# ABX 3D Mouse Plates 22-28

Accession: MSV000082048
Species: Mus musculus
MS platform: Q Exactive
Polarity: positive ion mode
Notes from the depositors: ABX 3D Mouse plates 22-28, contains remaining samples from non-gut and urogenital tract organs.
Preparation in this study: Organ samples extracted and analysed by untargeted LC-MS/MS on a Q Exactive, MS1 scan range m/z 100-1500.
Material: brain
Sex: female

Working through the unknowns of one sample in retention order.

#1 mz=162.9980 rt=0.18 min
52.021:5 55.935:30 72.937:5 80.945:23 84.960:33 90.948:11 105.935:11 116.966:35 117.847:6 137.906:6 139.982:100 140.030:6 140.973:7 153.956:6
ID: Reads as inorganic or metal-containing ion. Estimated probability 0.80.

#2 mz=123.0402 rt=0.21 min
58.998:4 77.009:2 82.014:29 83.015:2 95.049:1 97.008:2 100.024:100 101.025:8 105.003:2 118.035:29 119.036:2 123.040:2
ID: Reads as magnesium adduct ion (MgC4H7N2O+). Estimated probability 0.89.

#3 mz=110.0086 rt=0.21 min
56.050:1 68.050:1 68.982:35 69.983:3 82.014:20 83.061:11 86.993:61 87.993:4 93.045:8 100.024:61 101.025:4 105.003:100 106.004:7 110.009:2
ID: Reads as magnesium adduct ion (MgC3H4NO2+). Estimated probability 0.96.

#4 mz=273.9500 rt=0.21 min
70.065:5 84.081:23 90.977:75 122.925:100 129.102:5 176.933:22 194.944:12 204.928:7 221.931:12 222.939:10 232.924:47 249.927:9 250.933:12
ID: Reads as inorganic or metal-containing ion. Estimated probability 0.80.

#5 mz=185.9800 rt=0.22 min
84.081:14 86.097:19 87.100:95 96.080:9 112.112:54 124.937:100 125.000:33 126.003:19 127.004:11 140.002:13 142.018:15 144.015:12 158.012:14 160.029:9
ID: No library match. No formula scored well.

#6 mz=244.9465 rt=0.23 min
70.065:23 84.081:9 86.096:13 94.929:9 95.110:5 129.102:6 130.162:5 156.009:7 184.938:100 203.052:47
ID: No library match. No formula scored well.

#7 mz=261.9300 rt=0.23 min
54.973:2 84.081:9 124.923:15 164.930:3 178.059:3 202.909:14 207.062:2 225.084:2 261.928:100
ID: Reads as inorganic or metal-containing ion. Estimated probability 0.80.

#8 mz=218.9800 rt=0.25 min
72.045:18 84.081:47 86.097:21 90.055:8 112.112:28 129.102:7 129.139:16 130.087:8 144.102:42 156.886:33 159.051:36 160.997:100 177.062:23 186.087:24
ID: Reads as inorganic or metal-containing ion. This scan alone may not settle the call. Estimated probability 0.78.

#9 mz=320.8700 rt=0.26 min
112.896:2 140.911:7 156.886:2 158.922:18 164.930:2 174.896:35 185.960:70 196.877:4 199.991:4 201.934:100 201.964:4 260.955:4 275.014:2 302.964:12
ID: Reads as inorganic or metal-containing ion. Estimated probability 0.80.

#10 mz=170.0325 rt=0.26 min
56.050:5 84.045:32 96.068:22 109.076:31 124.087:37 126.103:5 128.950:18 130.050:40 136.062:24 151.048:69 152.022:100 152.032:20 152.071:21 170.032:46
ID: Tentative composition C4H9KN3O2+. Another ion of the same compound would help confirm this.

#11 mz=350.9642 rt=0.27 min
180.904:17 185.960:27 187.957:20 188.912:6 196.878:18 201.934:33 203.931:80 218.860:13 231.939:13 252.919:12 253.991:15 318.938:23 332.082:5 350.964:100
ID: Reads as inorganic or metal-containing ion. Estimated probability 0.80.

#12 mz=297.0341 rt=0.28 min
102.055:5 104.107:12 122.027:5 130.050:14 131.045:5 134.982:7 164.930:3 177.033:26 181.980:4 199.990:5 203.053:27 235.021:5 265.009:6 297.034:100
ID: Tentative composition C7H15NaO9P+. Another ion of the same compound would help confirm this.

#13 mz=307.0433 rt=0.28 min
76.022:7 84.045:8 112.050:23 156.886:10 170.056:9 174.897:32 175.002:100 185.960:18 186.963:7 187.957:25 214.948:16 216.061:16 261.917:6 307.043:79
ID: Tentatively Inosine, O=c1nc[nH]c2c1ncn2C1OC(CO)C(O)C1O (C10H12N4O5, [M+K]+). Another ion of the same compound would help confirm this. Estimated probability 0.57.

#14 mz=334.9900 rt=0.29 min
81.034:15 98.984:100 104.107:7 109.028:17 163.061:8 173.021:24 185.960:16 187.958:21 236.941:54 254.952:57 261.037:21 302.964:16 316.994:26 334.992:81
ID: Reads as inorganic or metal-containing ion. Estimated probability 0.80.

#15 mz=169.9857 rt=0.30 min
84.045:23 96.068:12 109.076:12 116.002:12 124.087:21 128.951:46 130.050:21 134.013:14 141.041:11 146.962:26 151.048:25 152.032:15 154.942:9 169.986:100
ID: Reads as inorganic or metal-containing ion. This scan alone may not settle the call. Estimated probability 0.78.
